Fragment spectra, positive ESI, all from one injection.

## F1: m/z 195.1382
# STRONG
167.0705, 81.0706 [C6H9+], 95.0498 [C6H7O+], 93.0705 [C7H9+], 135.1171 [C10H15+], 149.1328 [C11H17+], 107.0860 [C8H11+], 177.0549, 95.0861 [C7H11+], 79.0549 [C6H7+], 195.1384 [C12H19O2+ (precursor)], 133.1015 [C10H13+], 159.1170 [C12H15+], 91.0548 [C7H7+], 145.0286, 149.0601, 131.0858 [C10H11+], 177.1275 [C12H17O+], 121.1015 [C9H13+], 117.0704 [C9H9+], 138.0666, 152.0595, 83.0862 [C6H11+]
# WEAK
97.0654 [C6H9O+], 81.0342 [C5H5O+], 83.0499 [C5H7O+], 121.0654 [C8H9O+], 111.0808 [C7H11O+], 105.0703 [C8H9+], 123.0808 [C8H11O+], 143.0546, 121.0288, 135.0809 [C9H11O+], 109.1019 [C8H13+], 85.0655 [C5H9O+], 151.1117 [C10H15O+]
Interpretation: The ion is C12H19O2+. It comes off at 517 s.

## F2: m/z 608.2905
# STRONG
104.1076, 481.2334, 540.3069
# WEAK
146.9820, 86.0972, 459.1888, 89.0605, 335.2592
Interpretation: By mass alone: 104.1076 C5H14NO+, 86.0972 C5H12N+. It comes off at 518 s.

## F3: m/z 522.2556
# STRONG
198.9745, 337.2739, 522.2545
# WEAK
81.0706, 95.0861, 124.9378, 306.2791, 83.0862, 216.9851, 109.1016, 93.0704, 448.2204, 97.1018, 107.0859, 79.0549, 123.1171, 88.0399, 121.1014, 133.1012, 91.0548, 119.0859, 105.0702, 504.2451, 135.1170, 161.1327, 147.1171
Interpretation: By mass alone: 109.1016 C8H13+, 95.0861 C7H11+, 93.0704 C7H9+, 83.0862 C6H11+, 81.0706 C6H9+. It comes off at 526 s.

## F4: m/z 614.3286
# STRONG
337.2740 [C21H37O3+], 155.0106 [C3H8O5P+]
# WEAK
95.0862 [C7H11+], 81.0706 [C6H9+], 98.9848 [H4O4P+], 263.2371 [C18H31O+], 109.1017 [C8H13+], 93.0706 [C7H9+], 121.1016 [C9H13+], 107.0861 [C8H11+], 245.2265 [C18H29+], 561.2836 [C27H46O10P+], 317.0633 [C9H18O10P+], 83.0862 [C6H11+], 79.0550 [C6H7+], 133.1015 [C10H13+], 135.1172, 123.1172, 91.0549, 97.1017, 105.0705, 147.1171, 149.1327, 119.0859, 161.1325, 163.1482, 319.2630, 137.1324, 175.1485
Interpretation: Tentatively the lipid LPI 18:2 (C27H49O12P, [M+NH4]+). It comes off at 533 s.

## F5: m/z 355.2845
# STRONG
81.0706 [C6H9+], 95.0861 [C7H11+], 245.2265 [C18H29+], 263.2371 [C18H31O+], 109.1016 [C8H13+], 337.2738 [C21H37O3+], 121.1015 [C9H13+], 123.1171 [C9H15+], 161.1326 [C12H17+], 133.1013 [C10H13+], 135.1170 [C10H15+], 83.0862 [C6H11+], 163.1482 [C12H19+], 93.0705 [C7H9+], 107.0860 [C8H11+], 149.1326 [C11H17+], 175.1484 [C13H19+], 147.1169 [C11H15+], 97.1017 [C7H13+], 119.0858 [C9H11+], 137.1326 [C10H17+], 79.0549 [C6H7+], 91.0548 [C7H7+], 165.1640 [C12H21+]
# WEAK
151.1483 [C11H19+], 189.1639 [C14H21+], 105.0703 [C8H9+], 97.0653 [C6H9O+], 179.1795 [C13H23+], 111.1173 [C8H15+], 111.0809 [C7H11O+], 99.0809 [C6H11O+], 177.1640 [C13H21+], 85.1019 [C6H13+], 113.0966 [C7H13O+], 203.1799
Interpretation: C21H39O4+; most likely C21H38O4 as [M+H]+. No structure assigned. It comes off at 535 s.

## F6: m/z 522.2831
# STRONG
337.2739 [C21H37O3+], 88.0399 [C3H6NO2+], 106.0504 [C3H8NO3+], 155.0105 [C3H8O5P+], 184.0736 [C5H15NO4P+], 81.0706 [C6H9+], 263.2371 [C18H31O+], 95.0861 [C7H11+], 98.9847 [H4O4P+], 461.2043
# WEAK
109.1016 [C8H13+], 350.2691 [C21H36NO3+], 245.2267 [C18H29+], 185.0770, 173.0211 [C3H10O6P+], 93.0705 [C7H9+], 107.0860 [C8H11+], 121.1015 [C9H13+], 186.0780, 83.0862 [C6H11+], 167.9798, 133.1014 [C10H13+], 79.0550 [C6H7+], 123.1172 [C9H15+], 135.1171 [C10H15+], 147.1169 [C11H15+], 86.0971 [C5H12N+], 149.1327 [C11H17+], 161.1325 [C12H17+], 97.1017 [C7H13+], 91.0549 [C7H7+], 175.1482, 119.0858, 163.1482, 105.0703, 137.1326
Interpretation: Tentatively the lipid LPS 18:2 (C24H44NO9P, [M+H]+). It comes off at 537 s.

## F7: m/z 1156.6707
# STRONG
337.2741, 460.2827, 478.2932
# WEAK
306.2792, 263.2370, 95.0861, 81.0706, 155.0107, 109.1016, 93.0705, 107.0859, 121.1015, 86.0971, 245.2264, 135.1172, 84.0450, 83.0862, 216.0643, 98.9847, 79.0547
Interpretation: By mass alone: 95.0861 C7H11+, 81.0706 C6H9+. It comes off at 538 s.

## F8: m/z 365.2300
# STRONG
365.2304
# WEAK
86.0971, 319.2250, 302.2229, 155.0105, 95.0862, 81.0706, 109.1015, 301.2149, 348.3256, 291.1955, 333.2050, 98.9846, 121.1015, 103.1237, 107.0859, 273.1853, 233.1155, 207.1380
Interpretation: Mass differences fit CH2O2 to 319.2250. By mass alone: 121.1015 C9H13+, 109.1015 C8H13+, 107.0859 C8H11+, 103.1237 C5H15N2+, 95.0862 C7H11+, 86.0971 C5H12N+, 81.0706 C6H9+. Formula candidates: C17H29N6O3+ (score 0.19, explains 85%). It comes off at 539 s.

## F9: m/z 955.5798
# STRONG
337.2740 [C21H37O3+], 460.2827 [C23H43NO6P+], 478.2934 [C23H45NO7P+]
# WEAK
306.2794 [C20H36NO+], 95.0862 [C7H11+], 263.2372 [C18H31O+], 81.0706 [C6H9+], 155.0105 [C3H8O5P+], 93.0705, 121.1015, 109.1017, 417.2408, 107.0861, 216.0631, 245.2263, 135.1171, 198.0530, 98.9847, 149.1325, 123.1171
Interpretation: Ion formula probably C46H89N2O14P2+. Class: Glycerophospholipids. It comes off at 539 s.

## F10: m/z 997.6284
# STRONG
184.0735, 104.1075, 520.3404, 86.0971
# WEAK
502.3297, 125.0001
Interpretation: By mass alone: 104.1075 C5H14NO+, 86.0971 C5H12N+. It comes off at 541 s.

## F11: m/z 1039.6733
# STRONG
184.0736 [C5H15NO4P+], 104.1075 [C5H14NO+], 520.3405, 86.0971 [C5H12N+]
# WEAK
502.3299 [C26H49NO6P+], 125.0002 [C2H6O4P+]
Interpretation: Ion formula probably C52H101N2O14P2+. Class: Glycerophospholipids. It comes off at 541 s.

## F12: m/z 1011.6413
# STRONG
184.0737 [C5H15NO4P+], 104.1075 [C5H14NO+], 520.3404, 86.0971 [C5H12N+]
# WEAK
502.3319, 125.0002 [C2H6O4P+], 359.1606, 360.1624, 697.3339, 337.2728, 542.3169, 318.8166
Interpretation: Probably LPE 20:2, C25H48NO7P, as [2M+H]+. This ion alone may not settle the call. It comes off at 543 s.

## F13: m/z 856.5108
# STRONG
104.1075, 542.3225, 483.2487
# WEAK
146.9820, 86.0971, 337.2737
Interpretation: By mass alone: 104.1075 C5H14NO+, 86.0971 C5H12N+. It comes off at 544 s.

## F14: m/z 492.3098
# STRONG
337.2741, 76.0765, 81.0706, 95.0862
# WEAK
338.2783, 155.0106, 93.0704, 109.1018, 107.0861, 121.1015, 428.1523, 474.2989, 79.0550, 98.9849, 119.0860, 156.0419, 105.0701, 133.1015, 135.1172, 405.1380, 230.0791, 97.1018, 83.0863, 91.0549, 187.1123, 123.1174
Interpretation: Formula candidates: C24H47NO7P+ (score 0.81, explains 88%). Top candidate: [M+H]+ of C24H46NO7P. If C24H47NO7P+: main product ions: 474.2989 C24H45NO6P+, 337.2741 C21H37O3+, 155.0106 C3H8O5P+, 121.1015 C9H13+, 109.1018 C8H13+, 107.0861 C8H11+, 98.9849 H4O4P+, 95.0862 C7H11+, 93.0704 C7H9+, 81.0706 C6H9+, 79.0550 C6H7+, 76.0765 C3H10NO+. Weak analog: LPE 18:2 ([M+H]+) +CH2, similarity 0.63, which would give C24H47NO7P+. It comes off at 544 s.

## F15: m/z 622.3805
# STRONG
97.0290 [C5H5O2+], 127.0393 [C6H7O3+], 85.0291 [C4H5O2+], 371.2584, 81.0706 [C6H9+], 389.2690, 95.0861 [C7H11+], 407.2795, 263.2372 [C18H31O+], 145.0498 [C6H9O4+], 99.0446 [C5H7O2+], 109.1017 [C8H13+], 425.2902 [C24H41O6+], 121.1015 [C9H13+], 93.0705 [C7H9+], 81.0342 [C5H5O+], 133.1014 [C10H13+], 353.2479, 107.0860 [C8H11+], 119.0859 [C9H11+], 109.0289 [C6H5O2+], 105.0704 [C8H9+], 147.1170 [C11H15+], 123.1171 [C9H15+], 161.1326 [C12H17+], 245.2266 [C18H29+], 135.1170 [C10H15+], 83.0862 [C6H11+], 131.0858 [C10H11+], 175.1483 [C13H19+]
# WEAK
79.0549 [C6H7+], 163.1482 [C12H19+], 343.2633, 145.1012 [C11H13+], 149.1327 [C11H17+], 91.0548 [C7H7+]
Interpretation: Tentatively CCCCCC=CCC=CCCCCCCCC(=O)OCC1(OC2OC(CO)C(O)C(O)C2O)OC(CO)C(O)C1O or a related isomer (C30H52O12, [M+NH4]+). It comes off at 547 s.

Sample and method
Species: Mus musculus
Mass spectrometer: Q Exactive
Preparation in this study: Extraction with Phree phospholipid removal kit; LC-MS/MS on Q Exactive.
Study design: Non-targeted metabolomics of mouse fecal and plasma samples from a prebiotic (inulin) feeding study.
Run details: treatment: inulin prebiotic; extract: Phree phospholipid removal kit
Study: Plasma and Fecal Samples
Tags: metabolomics, plasma
